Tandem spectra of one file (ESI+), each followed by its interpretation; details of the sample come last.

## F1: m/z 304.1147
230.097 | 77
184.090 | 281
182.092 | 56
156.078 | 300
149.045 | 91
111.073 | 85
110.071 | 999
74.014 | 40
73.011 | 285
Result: Formula candidates: C12H22N3O2S2+ (72% of fragment height). RT 3.4 min.

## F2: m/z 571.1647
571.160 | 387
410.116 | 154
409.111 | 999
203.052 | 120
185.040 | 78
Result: Likely Sibiricose A6, COc1cc(C=CC(=O)OC2C(O)C(CO)OC2(CO)OC2OC(CO)C(O)C(O)C2O)cc(OC)c1O or a close isomer (C23H32O15, [M+Na]+). Likely class: Cinnamic acids and derivatives. Confidence 0.90. RT 3.4 min.
Assigned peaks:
  203.052 = C6H12NaO6+
  571.160 = precursor

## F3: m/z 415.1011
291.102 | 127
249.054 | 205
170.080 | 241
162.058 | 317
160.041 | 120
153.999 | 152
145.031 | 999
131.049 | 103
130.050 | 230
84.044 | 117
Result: Small ions: 130.050 C5H8NO3+, 84.044 C4H6NO+. RT 3.6 min.

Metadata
Species named by the depositors: Homo sapiens
MS platform: maXis
This injection: extract: ethanol; material: white.onions; method: C18 RP-UHPLC, positive polarity, Bruker maXis Impact
Data set: CIAO C18-LC-MS/MS Positive Polarity
Tags: fecal, plasma, food
